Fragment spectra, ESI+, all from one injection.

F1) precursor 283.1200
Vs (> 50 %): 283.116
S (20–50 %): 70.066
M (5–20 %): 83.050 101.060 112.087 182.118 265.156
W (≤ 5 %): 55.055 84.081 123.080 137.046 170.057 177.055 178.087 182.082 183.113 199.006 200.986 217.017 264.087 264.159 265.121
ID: Fragments with one fitting formula: 137.046 C5H5N4O+, 112.087 C5H10N3+, 101.060 C5H9O2+, 84.081 C5H10N+, 83.050 C5H7O+, 70.066 C4H8N+, 55.055 C4H7+. Possible markers: 70.066 (proline immonium). tR 0.5 min.

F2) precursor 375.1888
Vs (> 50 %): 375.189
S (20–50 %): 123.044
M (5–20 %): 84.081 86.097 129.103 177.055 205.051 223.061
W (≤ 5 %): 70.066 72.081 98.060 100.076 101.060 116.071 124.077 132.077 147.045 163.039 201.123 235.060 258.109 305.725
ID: Fragments with one fitting formula: 129.103 C6H13N2O+, 123.044 C7H7O2+, 116.071 C5H10NO2+, 101.060 C5H9O2+, 98.060 C5H8NO+, 86.097 C5H12N+, 84.081 C5H10N+, 72.081 C4H10N+, 70.066 C4H8N+. Possible markers: 86.097 (leucine or isoleucine immonium), 84.081 (lysine or pipecolate immonium). tR 0.5 min.

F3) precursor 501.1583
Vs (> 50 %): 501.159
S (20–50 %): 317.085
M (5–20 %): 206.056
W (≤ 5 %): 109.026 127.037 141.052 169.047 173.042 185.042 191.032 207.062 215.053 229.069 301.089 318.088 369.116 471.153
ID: [M+Na]+ of C20H30O13; a weak lead is COc1cc(OC)c(OC2OC(COC3OCC(O)(CO)C3O)C(O)C(O)C2O)c(OC)c1 or something close to it. Likely class: Organooxygen compounds. tR 0.5 min.
Peak formulas, by exact mass: 501.159 = precursor | 369.116 = C15H22NaO9+ | 317.085 = C11H18NaO9+ | 229.069 = C8H14NaO6+ | 215.053 = C7H12NaO6+ | 207.062 = C9H12NaO4+ | 206.056 = C9H11NaO4+•

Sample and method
Sample origin: Homo sapiens
Acquired on: Q Exactive
Extract: 90% methanol
Swab type: S3
Method: C18 RP-UHPLC Q Exactive positive
Material: feces
Study: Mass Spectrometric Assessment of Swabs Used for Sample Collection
Tags: Swab, metabolomics, GNPS, feces
